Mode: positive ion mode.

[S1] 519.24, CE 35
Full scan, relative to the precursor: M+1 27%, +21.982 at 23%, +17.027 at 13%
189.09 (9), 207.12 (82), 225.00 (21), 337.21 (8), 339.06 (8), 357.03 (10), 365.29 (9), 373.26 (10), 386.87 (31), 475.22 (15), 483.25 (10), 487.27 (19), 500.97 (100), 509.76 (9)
Best ion formula, uncertain: C24H39O12+. This spectrum alone may not be enough to confirm it. Elutes at 19.3 min.

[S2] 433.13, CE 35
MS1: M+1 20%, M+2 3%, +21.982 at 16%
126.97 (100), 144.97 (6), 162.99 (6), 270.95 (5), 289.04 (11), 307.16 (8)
Best ion formula, uncertain: C18H25O12+. This spectrum alone may not be enough to confirm it. Elutes at 18.6 min.

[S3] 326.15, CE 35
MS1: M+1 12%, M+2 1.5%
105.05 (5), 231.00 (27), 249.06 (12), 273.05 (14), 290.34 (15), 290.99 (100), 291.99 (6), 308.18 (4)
Best ion formula, uncertain: C12H24NO9+. This spectrum alone may not be enough to confirm it. Elutes at 17.9 min.

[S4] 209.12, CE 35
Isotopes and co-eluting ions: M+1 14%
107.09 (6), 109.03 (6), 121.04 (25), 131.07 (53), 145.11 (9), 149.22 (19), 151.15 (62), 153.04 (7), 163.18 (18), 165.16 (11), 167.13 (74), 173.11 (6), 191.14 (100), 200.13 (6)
Best ion formula, uncertain: C12H17O3+. This spectrum alone may not be enough to confirm it. Elutes at 19.1 min.

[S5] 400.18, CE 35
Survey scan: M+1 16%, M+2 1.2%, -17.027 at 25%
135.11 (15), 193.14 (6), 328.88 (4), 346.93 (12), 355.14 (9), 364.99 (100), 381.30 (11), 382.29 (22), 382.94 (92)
Best ion formula, uncertain: C15H30NO11+. This spectrum alone may not be enough to confirm it. Elutes at 17.9 min.

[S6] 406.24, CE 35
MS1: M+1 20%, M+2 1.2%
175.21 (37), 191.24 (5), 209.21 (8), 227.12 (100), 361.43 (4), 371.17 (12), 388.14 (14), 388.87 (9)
Best ion formula, uncertain: C19H36NO8+. This spectrum alone may not be enough to confirm it. Elutes at 19.3 min.

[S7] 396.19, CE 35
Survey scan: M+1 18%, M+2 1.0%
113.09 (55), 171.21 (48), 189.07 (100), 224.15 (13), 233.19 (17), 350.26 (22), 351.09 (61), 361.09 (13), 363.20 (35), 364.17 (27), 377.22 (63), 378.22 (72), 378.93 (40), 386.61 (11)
Best ion formula, uncertain: C16H30NO10+. This spectrum alone may not be enough to confirm it. Elutes at 19.4 min.

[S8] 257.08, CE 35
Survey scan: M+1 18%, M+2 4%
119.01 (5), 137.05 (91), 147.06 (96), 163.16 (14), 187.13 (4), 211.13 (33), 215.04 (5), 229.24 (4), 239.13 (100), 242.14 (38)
Best ion formula, uncertain: C15H13O4+. This spectrum alone may not be enough to confirm it. Elutes at 19.2 min.

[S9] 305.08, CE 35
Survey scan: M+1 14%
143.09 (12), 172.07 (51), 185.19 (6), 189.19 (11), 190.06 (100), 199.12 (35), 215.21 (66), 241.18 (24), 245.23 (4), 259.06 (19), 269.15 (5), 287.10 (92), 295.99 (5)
Best ion formula, uncertain: C14H13N2O6+. This spectrum alone may not be enough to confirm it. Elutes at 18.4 min.

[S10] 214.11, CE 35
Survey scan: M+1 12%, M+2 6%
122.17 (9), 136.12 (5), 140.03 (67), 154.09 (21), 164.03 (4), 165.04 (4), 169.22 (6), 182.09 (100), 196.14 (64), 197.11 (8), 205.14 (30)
Best ion formula, uncertain: C10H16NO4+. This spectrum alone may not be enough to confirm it. Elutes at 18.1 min.

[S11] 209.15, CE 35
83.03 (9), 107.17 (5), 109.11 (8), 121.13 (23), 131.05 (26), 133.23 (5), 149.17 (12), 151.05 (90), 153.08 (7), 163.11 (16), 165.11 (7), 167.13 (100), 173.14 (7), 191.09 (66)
Best ion formula, uncertain: C13H21O2+. This spectrum alone may not be enough to confirm it. The spectrum may be mixed. Elutes at 19.1 min.

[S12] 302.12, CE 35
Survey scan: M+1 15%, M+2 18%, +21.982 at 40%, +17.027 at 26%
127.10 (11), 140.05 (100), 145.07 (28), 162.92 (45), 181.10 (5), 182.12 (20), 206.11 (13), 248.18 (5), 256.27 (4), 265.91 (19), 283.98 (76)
Best ion formula, uncertain: C13H20NO7+. This spectrum alone may not be enough to confirm it. Elutes at 19.4 min.

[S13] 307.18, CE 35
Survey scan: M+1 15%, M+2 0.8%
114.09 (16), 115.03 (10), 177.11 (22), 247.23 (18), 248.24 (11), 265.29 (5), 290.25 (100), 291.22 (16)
Best ion formula, uncertain: C15H23N4O3+. This spectrum alone may not be enough to confirm it. Elutes at 19.4 min.

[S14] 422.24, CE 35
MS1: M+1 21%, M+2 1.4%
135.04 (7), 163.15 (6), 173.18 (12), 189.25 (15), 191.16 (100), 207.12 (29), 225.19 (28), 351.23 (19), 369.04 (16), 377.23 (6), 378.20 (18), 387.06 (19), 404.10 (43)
Best ion formula, uncertain: C19H36NO9+. This spectrum alone may not be enough to confirm it. Elutes at 18.5 min.

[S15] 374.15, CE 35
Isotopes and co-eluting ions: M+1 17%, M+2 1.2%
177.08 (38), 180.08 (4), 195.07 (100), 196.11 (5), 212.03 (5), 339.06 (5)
Best ion formula, uncertain: C16H24NO9+. This spectrum alone may not be enough to confirm it. Elutes at 19.3 min.

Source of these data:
Listed for the study as a whole: Medicago truncatula, blank sample
Acquired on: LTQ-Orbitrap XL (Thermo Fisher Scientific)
Sample metadata: organism: Medicago truncatula; treatment: 15N-labeled; tissue: shoot; cultivar: Jemalong A17
Project: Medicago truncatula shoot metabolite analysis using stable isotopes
